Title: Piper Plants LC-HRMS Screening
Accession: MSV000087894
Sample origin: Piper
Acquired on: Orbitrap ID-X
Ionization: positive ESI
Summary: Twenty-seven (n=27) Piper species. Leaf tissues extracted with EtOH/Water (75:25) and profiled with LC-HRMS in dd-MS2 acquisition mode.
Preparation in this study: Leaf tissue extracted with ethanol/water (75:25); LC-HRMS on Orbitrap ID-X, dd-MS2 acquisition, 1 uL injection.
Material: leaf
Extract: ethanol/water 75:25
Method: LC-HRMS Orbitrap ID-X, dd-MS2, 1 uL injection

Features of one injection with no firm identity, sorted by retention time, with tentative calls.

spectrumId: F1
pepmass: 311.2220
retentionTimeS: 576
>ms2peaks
83.0492, 4
111.0441, 16 C6H7O2+
125.0597, 5 C7H9O2+
153.0546, 17 C8H9O3+
181.0494, 4
181.1224, 6 C11H17O2+
191.1067, 10
209.1172, 100 C12H17O3+
237.1123, 8
-> Best ion formula, uncertain: C18H31O4+. Confidence 0.65.

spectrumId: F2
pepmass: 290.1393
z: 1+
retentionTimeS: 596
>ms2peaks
69.0698, 12 C5H9+
73.0646, 7 C4H9O+
74.0683, 6
84.0807, 7 C5H10N+
112.0755, 17 C6H10NO+
175.0395, 9 C10H7O3+
190.0263, 33 C10H6O4+•
205.0498, 100 C11H9O4+ (loss of C5H11N)
286.8535, 6
-> Tentatively COc1cc2c(cc1C=CC(=O)N1CCCCC1)OCO2 or a related isomer (C16H19NO4, [M+H]+). Confidence 0.52.
Chance of each structure for C16H19NO4 [M+H]+: COc1cc2c(cc1C=CC(=O)N1CCCCC1)OCO2, p=40%; COc1cc(C=CC(=O)N2CCCCC2)cc2c1OCO2, p=4%; not listed, p=56%

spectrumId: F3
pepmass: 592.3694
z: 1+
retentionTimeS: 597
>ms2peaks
81.0695, 38 C6H9+
83.0851, 7 C6H11+
85.0645, 6 C5H9O+
93.0695, 6 C7H9+
95.0852, 12 C7H11+
105.0697, 9 C8H9+
107.0850, 9 C8H11+
109.0644, 16 C7H9O+
119.0852, 11 C9H11+
121.1010, 10 C9H13+
131.0849, 7 C10H11+
133.1010, 9 C10H13+
145.1012, 10 C11H13+
147.1166, 20 C11H15+
149.1323, 10 C11H17+
159.1162, 11 C12H15+
161.1325, 8 C12H17+
163.1120, 7 C11H15O+
163.1490, 7 C12H19+
165.1272, 9 C11H17O+
229.1958, 9 C17H25+
247.2061, 15 C17H27O+
257.1894, 13 C18H25O+
275.2007, 100 C18H27O2+
293.2117, 9 C18H29O3+
321.2408, 10 C20H33O3+
349.2373, 47
395.2816, 14 C26H37NO2+•
-> Best ion formula, uncertain: C29H54NO11+. Confidence 0.70.

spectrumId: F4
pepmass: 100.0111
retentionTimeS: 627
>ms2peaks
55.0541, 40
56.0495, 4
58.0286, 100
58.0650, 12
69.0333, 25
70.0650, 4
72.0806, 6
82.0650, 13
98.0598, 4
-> No confident match or formula.

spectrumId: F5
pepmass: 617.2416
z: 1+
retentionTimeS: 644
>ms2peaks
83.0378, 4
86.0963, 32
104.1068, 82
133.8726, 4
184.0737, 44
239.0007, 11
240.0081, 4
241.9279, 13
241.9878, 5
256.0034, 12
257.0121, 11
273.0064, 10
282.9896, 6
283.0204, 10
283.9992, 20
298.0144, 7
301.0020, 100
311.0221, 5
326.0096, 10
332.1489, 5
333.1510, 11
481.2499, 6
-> Fragments with one fitting formula: 104.1068 C5H14NO+, 86.0963 C5H12N+.

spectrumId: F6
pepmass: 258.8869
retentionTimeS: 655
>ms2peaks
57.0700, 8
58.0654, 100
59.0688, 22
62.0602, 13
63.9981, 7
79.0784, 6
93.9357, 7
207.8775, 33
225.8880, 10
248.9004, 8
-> Fragments with one fitting formula: 58.0654 C3H8N+, 57.0700 C4H9+.

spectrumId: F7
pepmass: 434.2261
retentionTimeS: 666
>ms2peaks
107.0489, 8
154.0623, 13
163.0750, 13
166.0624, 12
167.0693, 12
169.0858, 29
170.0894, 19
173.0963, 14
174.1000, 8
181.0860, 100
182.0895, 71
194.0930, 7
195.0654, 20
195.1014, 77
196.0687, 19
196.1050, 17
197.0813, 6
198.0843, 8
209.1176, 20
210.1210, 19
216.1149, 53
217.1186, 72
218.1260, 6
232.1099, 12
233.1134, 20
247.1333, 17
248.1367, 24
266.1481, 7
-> Likely 3,4-dimethyl-2,5-bis(3,4,5-trimethoxyphenyl)oxolane, COc1cc(C2OC(c3cc(OC)c(OC)c(OC)c3)C(C)C2C)cc(OC)c1OC (C24H32O7, [M+H]+). Class: Furanoid lignans. What was isolated is the M+1 isotope of that ion. Confidence 0.75.

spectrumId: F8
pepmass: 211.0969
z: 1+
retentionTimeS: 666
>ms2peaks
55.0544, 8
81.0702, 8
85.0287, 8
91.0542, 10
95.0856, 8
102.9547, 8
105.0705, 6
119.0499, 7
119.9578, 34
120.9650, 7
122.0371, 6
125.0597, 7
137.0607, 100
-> Ion formula C11H15O4+; adduct and structure open. A better scan would help confirm this.

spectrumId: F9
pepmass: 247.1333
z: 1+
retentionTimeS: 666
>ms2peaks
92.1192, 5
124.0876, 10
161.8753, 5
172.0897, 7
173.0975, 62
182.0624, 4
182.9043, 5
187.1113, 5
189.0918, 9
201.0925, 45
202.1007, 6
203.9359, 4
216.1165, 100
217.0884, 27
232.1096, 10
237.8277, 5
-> Best ion formula, uncertain: C15H19O3+. This ion alone may not settle the call.

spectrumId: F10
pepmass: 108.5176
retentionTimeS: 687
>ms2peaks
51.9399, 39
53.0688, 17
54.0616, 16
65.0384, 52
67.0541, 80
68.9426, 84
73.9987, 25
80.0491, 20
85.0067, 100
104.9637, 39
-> No confident match or formula.

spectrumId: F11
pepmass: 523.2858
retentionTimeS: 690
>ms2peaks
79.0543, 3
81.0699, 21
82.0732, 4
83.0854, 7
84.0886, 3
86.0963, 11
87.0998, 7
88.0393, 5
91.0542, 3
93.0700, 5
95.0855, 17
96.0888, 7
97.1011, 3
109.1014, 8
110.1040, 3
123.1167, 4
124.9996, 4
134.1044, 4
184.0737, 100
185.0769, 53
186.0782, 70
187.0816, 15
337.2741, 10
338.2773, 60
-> Best ion formula, uncertain: C24H45NO9P+. What was isolated is the M+1 isotope of that ion.

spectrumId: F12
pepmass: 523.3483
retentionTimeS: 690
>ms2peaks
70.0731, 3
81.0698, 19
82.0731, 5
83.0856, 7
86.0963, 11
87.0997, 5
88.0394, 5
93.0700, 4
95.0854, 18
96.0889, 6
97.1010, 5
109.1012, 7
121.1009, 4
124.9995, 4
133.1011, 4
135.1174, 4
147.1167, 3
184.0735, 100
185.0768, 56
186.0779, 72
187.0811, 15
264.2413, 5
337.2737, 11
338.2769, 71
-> Fragments with one fitting formula: 109.1012 C8H13+, 95.0854 C7H11+, 88.0394 C3H6NO2+, 86.0963 C5H12N+, 83.0856 C6H11+, 81.0698 C6H9+.

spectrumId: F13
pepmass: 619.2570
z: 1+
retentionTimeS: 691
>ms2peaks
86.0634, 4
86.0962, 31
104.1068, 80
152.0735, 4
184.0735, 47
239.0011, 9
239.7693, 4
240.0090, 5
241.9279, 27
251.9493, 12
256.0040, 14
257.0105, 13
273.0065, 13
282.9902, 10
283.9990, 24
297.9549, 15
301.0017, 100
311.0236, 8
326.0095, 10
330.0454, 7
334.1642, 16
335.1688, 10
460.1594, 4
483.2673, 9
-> Fragments with one fitting formula: 104.1068 C5H14NO+, 86.0962 C5H12N+.

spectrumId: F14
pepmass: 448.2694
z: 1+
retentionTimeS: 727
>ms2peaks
168.0783, 5
178.0991, 6
181.0860, 14 C10H13O3+
194.0938, 10 C11H14O3+•
209.1172, 100 C12H17O3+
-> Best ion formula, uncertain: C25H38NO6+. Confidence 0.57.

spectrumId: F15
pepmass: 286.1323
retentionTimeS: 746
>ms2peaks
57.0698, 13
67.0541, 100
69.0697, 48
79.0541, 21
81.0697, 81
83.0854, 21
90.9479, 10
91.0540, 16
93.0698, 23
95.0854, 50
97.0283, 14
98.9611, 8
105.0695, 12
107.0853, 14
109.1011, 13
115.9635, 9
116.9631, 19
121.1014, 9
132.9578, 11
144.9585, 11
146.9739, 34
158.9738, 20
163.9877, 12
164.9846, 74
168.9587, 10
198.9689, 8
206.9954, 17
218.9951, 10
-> Fragments with one fitting formula: 121.1014 C9H13+, 109.1011 C8H13+, 107.0853 C8H11+, 105.0695 C8H9+, 97.0283 C5H5O2+, 95.0854 C7H11+, 93.0698 C7H9+, 91.0540 C7H7+, 83.0854 C6H11+, 81.0697 C6H9+, 79.0541 C6H7+, 69.0697 C5H9+, 67.0541 C5H7+, 57.0698 C4H9+.

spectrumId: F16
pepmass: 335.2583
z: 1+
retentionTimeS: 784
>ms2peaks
67.0540, 100 C5H7+
69.0698, 17 C5H9+
71.0491, 4
79.0541, 45 C6H7+
81.0697, 96 C6H9+
83.0853, 8 C6H11+
91.0541, 22 C7H7+
93.0698, 59 C7H9+
95.0854, 86 C7H11+
105.0697, 15 C8H9+
107.0854, 30 C8H11+
109.1011, 27 C8H13+
119.0855, 12 C9H11+
121.1010, 24 C9H13+
123.1166, 8 C9H15+
131.0856, 9 C10H11+
133.1013, 8 C10H13+
135.1166, 18 C10H15+
145.1019, 8 C11H13+
147.1172, 6 C11H15+
149.1329, 8 C11H17+
159.1176, 5 C12H15+
170.8898, 7
180.8735, 7
186.8848, 7
204.8954, 8
212.8635, 9
230.8748, 13
-> Tentatively the lipid MG 18:3 (C21H36O4, [M+H-H2O]+). Confidence 0.67.

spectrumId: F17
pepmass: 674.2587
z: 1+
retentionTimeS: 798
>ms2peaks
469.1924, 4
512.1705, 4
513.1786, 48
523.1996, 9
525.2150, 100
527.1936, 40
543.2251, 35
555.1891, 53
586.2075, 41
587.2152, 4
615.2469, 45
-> Tentative formulas, best first: C37H40NO11+ (92% of fragment height).

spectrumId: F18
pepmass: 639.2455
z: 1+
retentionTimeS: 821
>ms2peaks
479.2064, 4
480.2146, 7
489.1927, 5 C30H25N4O3+
491.2446, 7 C31H31N4O2+
493.2177, 5
507.2023, 12 C30H27N4O4+
508.2469, 7 C33H34NO4+
517.2159, 9
520.2089, 4
521.2167, 7
534.2257, 4
535.2346, 9 C32H31N4O4+
537.2098, 3
549.2175, 4
552.2364, 100 C34H34NO6+ (loss of CHN3O2)
579.2243, 16 C33H31N4O6+ (loss of C2H4O2)
595.2612, 3
-> Best ion formula, uncertain: C35H35N4O8+. Confidence 0.51.

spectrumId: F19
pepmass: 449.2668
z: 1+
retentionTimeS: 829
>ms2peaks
67.0540, 14 C5H7+
71.0853, 14 C5H11+
81.0697, 20 C6H9+
83.0855, 9 C6H11+
85.1012, 8 C6H13+
85.9434, 5
95.0853, 26 C7H11+
97.1015, 7 C7H13+
98.9840, 48
109.1009, 9 C8H13+
136.9998, 100
154.1228, 15
155.0104, 98
193.0267, 6 C11H6NaO2+
211.0369, 10 C11H8NaO3+
246.8322, 5
251.7254, 5
313.2735, 16
-> Best ion formula, uncertain: C27H38NaO4+. This ion alone may not settle the call. Confidence 0.66.
